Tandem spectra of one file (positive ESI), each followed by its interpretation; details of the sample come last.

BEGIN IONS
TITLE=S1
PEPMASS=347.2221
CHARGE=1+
81.070 2
93.070 2
95.086 3
107.086 4
111.008 5 C5H3O3+
121.101 8 C9H13+
129.018 100 C5H5O4+
139.003 8
145.101 2
147.081 9 C10H11O+
157.014 14
175.112 4
185.081 33 C9H13O4+
195.117 2
209.133 2
217.035 3
241.196 3
251.180 10 C19H23+ loss of C2H8O4
269.190 11 C19H25O+ loss of C2H6O3
297.185 5 C20H25O2+ loss of CH6O2
315.195 10 C20H27O3+ loss of CH4O
347.220 3 C21H31O4+ (precursor)
END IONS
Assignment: C21H31O4+; most likely C21H30O4 as [M+H]+. No structure assigned. Confidence 0.71. Retention time: 9.8 min.

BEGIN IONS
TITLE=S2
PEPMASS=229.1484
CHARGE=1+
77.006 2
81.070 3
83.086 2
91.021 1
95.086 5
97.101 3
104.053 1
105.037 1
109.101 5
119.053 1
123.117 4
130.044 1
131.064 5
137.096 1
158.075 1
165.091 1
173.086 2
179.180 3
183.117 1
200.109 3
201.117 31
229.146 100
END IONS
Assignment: Precursor loses C2H4 to 201.117. By mass alone: 123.117 C9H15+, 109.101 C8H13+, 97.101 C7H13+, 95.086 C7H11+, 83.086 C6H11+, 81.070 C6H9+. Formula candidates: C10H21N4S+ (75% of fragment height). Retention time: 9.4 min.

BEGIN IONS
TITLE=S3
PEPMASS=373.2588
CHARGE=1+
81.070 33 C6H9+
83.086 100 C6H11+
95.086 9 C7H11+
101.096 59 C6H13O+
105.070 7 C8H9+
107.086 7 C8H11+
109.065 16 C7H9O+
109.102 7 C8H13+
119.086 11 C9H11+
121.101 6 C9H13+
127.075 23 C7H11O2+
133.102 8 C10H13+
145.101 6 C11H13+
149.096 7 C10H13O+
155.071 60 C8H11O3+
157.102 6 C12H13+
159.117 7 C12H15+
171.117 6 C13H15+
173.081 12 C8H13O4+
174.136 12
255.159 19 C14H23O4+
355.192 7
END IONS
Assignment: [M+H]+ of C20H36O6; a weak lead is bis(6-hydroxyhexyl) cyclohexane-1,2-dicarboxylate, O=C(OCCCCCCO)C1CCCCC1C(=O)OCCCCCCO or something close to it. Confidence 0.51. Retention time: 9.1 min.
Candidates for C20H36O6 [M+H]+, with the chance of each: bis(6-hydroxyhexyl) cyclohexane-1,2-dicarboxylate, O=C(OCCCCCCO)C1CCCCC1C(=O)OCCCCCCO, p=0.43; other, p=0.57

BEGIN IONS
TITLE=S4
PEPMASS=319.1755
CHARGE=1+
83.049 6 C5H7O+
85.065 8 C5H9O+
109.101 5 C8H13+
113.060 8 C6H9O2+
119.034 5 C4H7O4+
129.018 100 C5H5O4+
130.078 5
143.034 27 C6H7O4+
168.094 10 C13H12+•
185.081 50 C9H13O4+
195.081 8
195.117 6
205.102 16
220.125 16
223.112 16
255.211 8
263.998 5
273.222 9
277.005 10
287.165 10
301.216 8
304.029 13
END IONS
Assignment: C15H27O7+; most likely C15H26O7 as [M+H]+. No structure assigned. Class: Carboxylic acids and derivatives. Confidence 0.83. Retention time: 10.4 min.
Candidates for C15H26O7 [M+H]+, with the chance of each: tripropyl 2-hydroxypropane-1,2,3-tricarboxylate, CCCOC(=O)CC(O)(CC(=O)OCCC)C(=O)OCCC, p=0.15; CCCCOC(=O)CC(O)(CC(=O)OC)C(=O)OCCCC (in silico), p=0.05; CCCCOC(=O)CC(O)(CC(=O)OCCCC)C(=O)OC (in silico), p=0.04; CCCCCOC(=O)C(O)(CC(=O)OCC)CC(=O)OCC, p=0.03; other, p=0.73

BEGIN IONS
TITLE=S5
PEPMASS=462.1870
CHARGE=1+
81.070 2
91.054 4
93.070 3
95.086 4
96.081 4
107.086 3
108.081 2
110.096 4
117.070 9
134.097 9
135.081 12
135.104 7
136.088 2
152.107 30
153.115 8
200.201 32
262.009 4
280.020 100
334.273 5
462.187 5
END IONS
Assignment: By mass alone: 152.107 C9H14NO+, 135.081 C9H11O+, 134.097 C9H12N+, 117.070 C9H9+. Formula candidates: C22H28N3O8+ (94% of fragment height). Retention time: 11.4 min.

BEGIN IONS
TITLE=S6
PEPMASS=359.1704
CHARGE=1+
81.070 19 C6H9+
83.086 19 C6H11+
91.054 16 C7H7+
105.070 15 C8H9+
107.086 18 C8H11+
109.065 15 C7H9O+
109.101 19 C8H13+
113.060 14 C6H9O2+
121.101 18 C9H13+
133.102 18 C10H13+
135.081 15 C9H11O+
139.003 100
145.101 16 C11H13+
157.013 91 C6H5O5+
161.096 13 C11H13O+
171.029 97 C7H7O5+
243.087 17 C11H15O6+
281.154 13
299.151 56
313.181 14
341.175 24
341.212 16
END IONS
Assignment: C17H27O8+; most likely C17H26O8 as [M+H]+. No structure assigned. Confidence 0.74. Retention time: 9.1 min.

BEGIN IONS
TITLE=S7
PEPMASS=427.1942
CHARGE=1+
81.070 1 C6H9+
83.086 1
89.060 6 C4H9O2+
90.063 1
95.086 2 C7H11+
99.080 2 C6H11O+
101.060 5 C5H9O2+
107.086 2 C8H11+
109.065 1 C7H9O+
109.101 1
119.086 2 C9H11+
133.086 3 C6H13O3+
225.073 1
267.119 2
271.079 4 C10H16NaO7+
311.111 4 C13H20NaO7+
325.126 4 C14H22NaO7+
327.142 34 C14H24NaO7+
371.132 5 C15H24NaO9+ loss of C4H8
409.370 2
410.319 2
427.195 100 C19H32NaO9+ (precursor)
END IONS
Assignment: Best ion formula, uncertain: C19H32NaO9+. Confidence 0.53. Retention time: 10.1 min.

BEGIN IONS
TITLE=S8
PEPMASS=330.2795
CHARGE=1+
81.070 19 C6H9+
83.086 7 C6H11+
95.086 25 C7H11+
97.101 9 C7H13+
109.101 8 C8H13+
110.105 6
120.081 25 C8H10N+
121.101 9 C9H13+
123.117 13 C9H15+
147.117 8 C11H15+
161.133 7 C12H17+
162.092 100 C10H12NO+
163.149 7 C12H19+
223.149 22
245.227 14 C18H29+ loss of C4H7NO
263.237 12 C18H31O+ loss of C4H5N
265.243 9
274.217 88 C18H28NO+ loss of C4H8
280.264 12 C18H34NO+ loss of C4H2
282.273 7
312.236 7
330.280 49 C22H36NO+ (precursor)
END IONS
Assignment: Best ion formula, uncertain: C22H36NO+. Confidence 0.81. Retention time: 11.1 min.

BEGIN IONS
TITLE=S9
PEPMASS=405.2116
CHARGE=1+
81.070 2
85.029 9 C4H5O2+
86.032 5
87.033 6
95.086 3
101.060 100 C5H9O2+
107.086 2
109.065 3
129.018 23 C5H5O4+
185.081 9 C9H13O4+
END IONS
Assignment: Best ion formula, uncertain: C19H33O9+. Class: Carboxylic acids and derivatives. Confidence 0.71. Retention time: 10.1 min.

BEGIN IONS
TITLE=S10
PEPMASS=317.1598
81.070 8 C6H9+
83.086 5 C6H11+
93.070 5 C7H9+
95.086 9 C7H11+
107.086 5 C8H11+
109.101 8 C8H13+
115.076 63 C6H11O2+
119.086 5 C9H11+
121.101 6 C9H13+
125.096 5 C8H13O+
129.018 100 C5H5O4+
169.104 5
170.108 5
185.081 13 C9H13O4+
197.132 6
216.114 5
243.139 6
257.154 6
271.207 7
299.163 5
299.200 11
299.239 6
END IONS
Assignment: Best ion formula, uncertain: C15H25O7+. Confidence 0.85. Retention time: 10.0 min.

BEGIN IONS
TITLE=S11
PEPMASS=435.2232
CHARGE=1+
111.008 4 C5H3O3+
115.075 3
129.018 100 C5H5O4+
131.070 40 C6H11O3+
139.003 15
157.013 34 C6H5O5+
185.081 39 C9H13O4+
213.076 2
217.035 5 C8H9O7+
259.154 3
418.997 2
END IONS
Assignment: C20H35O10+; most likely C20H34O10 as [M+H]+. No structure assigned. Class: Carboxylic acids and derivatives. Confidence 0.85. Retention time: 9.3 min.

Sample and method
Source given for the study: environmental samples
Acquired on: Q Exactive
Study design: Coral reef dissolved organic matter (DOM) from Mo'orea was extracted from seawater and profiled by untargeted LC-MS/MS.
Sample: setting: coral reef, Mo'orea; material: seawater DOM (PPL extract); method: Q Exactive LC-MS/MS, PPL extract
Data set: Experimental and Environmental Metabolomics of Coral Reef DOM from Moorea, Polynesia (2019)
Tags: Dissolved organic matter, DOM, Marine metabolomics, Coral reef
